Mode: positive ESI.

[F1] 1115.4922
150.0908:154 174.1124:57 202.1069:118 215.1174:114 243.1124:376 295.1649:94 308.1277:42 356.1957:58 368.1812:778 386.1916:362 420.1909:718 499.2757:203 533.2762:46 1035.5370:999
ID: Precursor loses SO3 to 1035.5370. By mass alone: 174.1124 C8H16NO3+. No formula scored well. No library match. RT = 7.8 min

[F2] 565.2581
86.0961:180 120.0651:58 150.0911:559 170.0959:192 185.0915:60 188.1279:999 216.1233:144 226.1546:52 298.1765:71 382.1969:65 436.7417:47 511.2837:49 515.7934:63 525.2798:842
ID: By mass alone: 170.0959 C12H12N+, 150.0911 C9H12NO+, 120.0651 C4H10NO3+, 86.0961 C5H12N+. Commonly read as 86.0961 (leucine or isoleucine immonium), though other structures fit. No formula scored well. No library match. RT = 8.2 min

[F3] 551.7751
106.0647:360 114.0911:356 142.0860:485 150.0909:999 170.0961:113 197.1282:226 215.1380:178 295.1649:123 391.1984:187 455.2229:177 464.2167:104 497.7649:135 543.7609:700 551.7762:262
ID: By mass alone: 170.0961 C12H12N+, 142.0860 C7H12NO2+, 106.0647 C7H8N+. No formula scored well. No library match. RT = 8.4 min

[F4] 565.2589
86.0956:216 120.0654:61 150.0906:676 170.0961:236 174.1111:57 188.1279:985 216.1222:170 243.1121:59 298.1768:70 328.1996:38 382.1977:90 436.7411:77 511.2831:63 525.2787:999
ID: By mass alone: 170.0961 C12H12N+, 120.0654 C4H10NO3+, 86.0956 C5H12N+. Commonly read as 86.0956 (leucine or isoleucine immonium), though other structures fit. No formula scored well. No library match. RT = 7.7 min

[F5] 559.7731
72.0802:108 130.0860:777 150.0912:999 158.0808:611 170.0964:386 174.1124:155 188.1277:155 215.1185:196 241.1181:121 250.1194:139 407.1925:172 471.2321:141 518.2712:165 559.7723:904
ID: By mass alone: 174.1124 C8H16NO3+, 170.0964 C12H12N+, 150.0912 C9H12NO+, 130.0860 C6H12NO2+, 72.0802 C4H10N+. No formula scored well. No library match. RT = 8.0 min

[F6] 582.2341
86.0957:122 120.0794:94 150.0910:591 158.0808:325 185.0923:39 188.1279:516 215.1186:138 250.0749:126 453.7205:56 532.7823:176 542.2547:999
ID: By mass alone: 150.0910 C9H12NO+, 86.0957 C5H12N+. No formula scored well. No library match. RT = 7.4 min

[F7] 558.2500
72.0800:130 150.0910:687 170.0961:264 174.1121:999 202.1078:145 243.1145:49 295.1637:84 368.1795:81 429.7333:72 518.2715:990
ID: By mass alone: 170.0961 C12H12N+, 72.0800 C4H10N+. No formula scored well. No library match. RT = 7.7 min

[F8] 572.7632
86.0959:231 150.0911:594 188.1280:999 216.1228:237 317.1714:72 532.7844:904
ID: By mass alone: 150.0911 C9H12NO+, 86.0959 C5H12N+. Commonly read as 86.0959 (leucine or isoleucine immonium), though other structures fit. No formula scored well. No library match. RT = 8.1 min

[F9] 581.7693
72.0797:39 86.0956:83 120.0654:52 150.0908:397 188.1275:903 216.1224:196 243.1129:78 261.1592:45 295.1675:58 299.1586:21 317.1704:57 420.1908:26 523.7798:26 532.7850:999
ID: By mass alone: 120.0654 C4H10NO3+, 86.0956 C5H12N+. No formula scored well. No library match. RT = 8.1 min

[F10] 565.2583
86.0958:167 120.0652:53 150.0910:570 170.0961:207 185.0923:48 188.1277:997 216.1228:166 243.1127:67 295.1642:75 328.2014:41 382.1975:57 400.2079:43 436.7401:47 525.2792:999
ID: By mass alone: 170.0961 C12H12N+, 120.0652 C4H10NO3+, 86.0958 C5H12N+. Commonly read as 86.0958 (leucine or isoleucine immonium), though other structures fit. No formula scored well. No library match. RT = 7.9 min

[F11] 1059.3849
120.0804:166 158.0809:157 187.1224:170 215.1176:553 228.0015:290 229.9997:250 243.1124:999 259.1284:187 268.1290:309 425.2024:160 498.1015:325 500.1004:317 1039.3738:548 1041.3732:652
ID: Precursor loses H2O to 1041.3732, HF to 1039.3738. By mass alone: 158.0809 C7H12NO3+, 120.0804 C8H10N+. Commonly read as 120.0804 (phenylalanine immonium), though other structures fit. No formula scored well. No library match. RT = 8.4 min

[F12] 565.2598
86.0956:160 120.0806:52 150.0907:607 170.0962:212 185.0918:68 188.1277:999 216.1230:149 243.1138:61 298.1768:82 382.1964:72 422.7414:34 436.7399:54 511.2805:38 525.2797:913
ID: By mass alone: 170.0962 C12H12N+, 120.0806 C8H10N+, 86.0956 C5H12N+. Commonly read as 86.0956 (leucine or isoleucine immonium), though other structures fit. No formula scored well. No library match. RT = 7.7 min

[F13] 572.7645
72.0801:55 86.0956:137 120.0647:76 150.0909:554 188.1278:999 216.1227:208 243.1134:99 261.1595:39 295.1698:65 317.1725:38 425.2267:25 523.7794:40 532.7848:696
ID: By mass alone: 120.0647 C4H10NO3+, 86.0956 C5H12N+, 72.0801 C4H10N+. No formula scored well. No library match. RT = 8.2 min

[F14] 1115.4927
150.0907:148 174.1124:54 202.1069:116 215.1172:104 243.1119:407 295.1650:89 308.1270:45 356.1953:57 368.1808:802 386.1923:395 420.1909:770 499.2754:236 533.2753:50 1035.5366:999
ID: Precursor loses SO3 to 1035.5366. By mass alone: 174.1124 C8H16NO3+. No formula scored well. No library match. RT = 7.7 min

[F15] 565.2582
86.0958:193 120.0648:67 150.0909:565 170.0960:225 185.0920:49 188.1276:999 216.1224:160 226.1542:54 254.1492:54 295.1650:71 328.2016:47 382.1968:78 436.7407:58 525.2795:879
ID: By mass alone: 170.0960 C12H12N+, 120.0648 C4H10NO3+, 86.0958 C5H12N+. Commonly read as 86.0958 (leucine or isoleucine immonium), though other structures fit. No formula scored well. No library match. RT = 8.2 min

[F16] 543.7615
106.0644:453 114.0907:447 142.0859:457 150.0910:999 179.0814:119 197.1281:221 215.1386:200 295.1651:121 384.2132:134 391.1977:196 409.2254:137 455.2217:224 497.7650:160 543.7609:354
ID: By mass alone: 106.0644 C7H8N+. No formula scored well. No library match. RT = 8.4 min

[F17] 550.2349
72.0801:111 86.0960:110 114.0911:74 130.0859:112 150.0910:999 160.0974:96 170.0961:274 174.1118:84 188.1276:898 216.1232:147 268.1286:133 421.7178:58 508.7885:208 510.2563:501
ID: By mass alone: 170.0961 C12H12N+, 150.0910 C9H12NO+, 86.0960 C5H12N+, 72.0801 C4H10N+. No formula scored well. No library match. RT = 7.7 min

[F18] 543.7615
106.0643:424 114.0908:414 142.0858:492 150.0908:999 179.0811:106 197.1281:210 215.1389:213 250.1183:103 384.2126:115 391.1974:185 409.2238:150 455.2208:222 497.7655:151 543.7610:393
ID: By mass alone: 106.0643 C7H8N+. No formula scored well. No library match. RT = 8.4 min

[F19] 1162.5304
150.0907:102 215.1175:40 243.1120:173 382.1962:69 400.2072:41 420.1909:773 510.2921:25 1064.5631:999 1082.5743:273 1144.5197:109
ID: Precursor loses H2O to 1144.5197, SO3 to 1082.5743. No formula scored well. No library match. RT = 8.2 min

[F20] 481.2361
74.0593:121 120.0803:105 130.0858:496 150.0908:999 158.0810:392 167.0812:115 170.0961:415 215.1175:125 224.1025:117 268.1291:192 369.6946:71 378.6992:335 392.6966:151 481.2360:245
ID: By mass alone: 170.0961 C12H12N+, 167.0812 C8H11N2O2+, 158.0810 C7H12NO3+, 120.0803 C8H10N+, 74.0593 C3H8NO+. No formula scored well. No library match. RT = 7.8 min

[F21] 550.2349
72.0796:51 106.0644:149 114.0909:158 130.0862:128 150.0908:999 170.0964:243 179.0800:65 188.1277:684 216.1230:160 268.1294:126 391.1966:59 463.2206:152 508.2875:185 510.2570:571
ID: By mass alone: 170.0964 C12H12N+, 130.0862 C6H12NO2+, 106.0644 C7H8N+. No formula scored well. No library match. RT = 7.6 min

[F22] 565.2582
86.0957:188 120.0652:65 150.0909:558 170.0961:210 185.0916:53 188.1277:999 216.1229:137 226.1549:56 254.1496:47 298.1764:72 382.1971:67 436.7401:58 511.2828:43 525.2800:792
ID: By mass alone: 170.0961 C12H12N+, 120.0652 C4H10NO3+, 86.0957 C5H12N+. Commonly read as 86.0957 (leucine or isoleucine immonium), though other structures fit. No formula scored well. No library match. RT = 8.2 min

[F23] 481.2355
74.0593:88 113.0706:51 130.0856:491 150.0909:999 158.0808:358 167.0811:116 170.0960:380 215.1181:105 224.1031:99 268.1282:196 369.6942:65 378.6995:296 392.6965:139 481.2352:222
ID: By mass alone: 170.0960 C12H12N+, 158.0808 C7H12NO3+, 113.0706 C5H9N2O+, 74.0593 C3H8NO+. Candidate ion formulas, none certain: C24H37N2O6S+ 0.10. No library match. RT = 7.8 min

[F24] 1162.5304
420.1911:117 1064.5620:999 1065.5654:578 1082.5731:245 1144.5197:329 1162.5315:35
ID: Precursor loses H2O to 1144.5197, SO3 to 1082.5731. No formula scored well. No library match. RT = 8.2 min

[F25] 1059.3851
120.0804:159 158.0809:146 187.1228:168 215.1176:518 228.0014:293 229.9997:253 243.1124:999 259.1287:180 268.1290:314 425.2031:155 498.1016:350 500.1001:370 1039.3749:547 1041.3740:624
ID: Precursor loses H2O to 1041.3740, HF to 1039.3749. By mass alone: 158.0809 C7H12NO3+, 120.0804 C8H10N+. Commonly read as 120.0804 (phenylalanine immonium), though other structures fit. No formula scored well. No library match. RT = 8.4 min

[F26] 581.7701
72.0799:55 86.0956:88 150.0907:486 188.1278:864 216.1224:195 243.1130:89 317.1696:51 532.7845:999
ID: By mass alone: 86.0956 C5H12N+, 72.0799 C4H10N+. No formula scored well. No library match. RT = 8.1 min

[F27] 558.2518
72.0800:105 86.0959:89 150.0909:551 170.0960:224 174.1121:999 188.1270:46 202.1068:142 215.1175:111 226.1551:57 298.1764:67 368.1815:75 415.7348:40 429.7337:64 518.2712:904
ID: By mass alone: 170.0960 C12H12N+, 86.0959 C5H12N+, 72.0800 C4H10N+. No formula scored well. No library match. RT = 7.7 min

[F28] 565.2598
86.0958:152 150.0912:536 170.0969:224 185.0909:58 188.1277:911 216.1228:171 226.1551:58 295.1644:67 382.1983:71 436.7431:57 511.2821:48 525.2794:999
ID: By mass alone: 170.0969 C12H12N+, 150.0912 C9H12NO+, 86.0958 C5H12N+. Commonly read as 86.0958 (leucine or isoleucine immonium), though other structures fit. No formula scored well. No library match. RT = 7.7 min

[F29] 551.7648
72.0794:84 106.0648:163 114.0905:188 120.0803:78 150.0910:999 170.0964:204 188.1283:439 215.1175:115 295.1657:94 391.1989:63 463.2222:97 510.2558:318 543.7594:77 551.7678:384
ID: By mass alone: 170.0964 C12H12N+, 120.0803 C8H10N+, 106.0648 C7H8N+. No formula scored well. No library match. RT = 7.6 min

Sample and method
Species: Dichothrix
Mass spectrometer: impact II
Preparation in this study: Organic extracts (MeOH; BuOH and EtOAc fractions of Dichothrix) analyzed by LC-MS/MS on a Bruker impact II.
Sample metadata: extract: butanol
Title: Sea Urchin Feeding studies
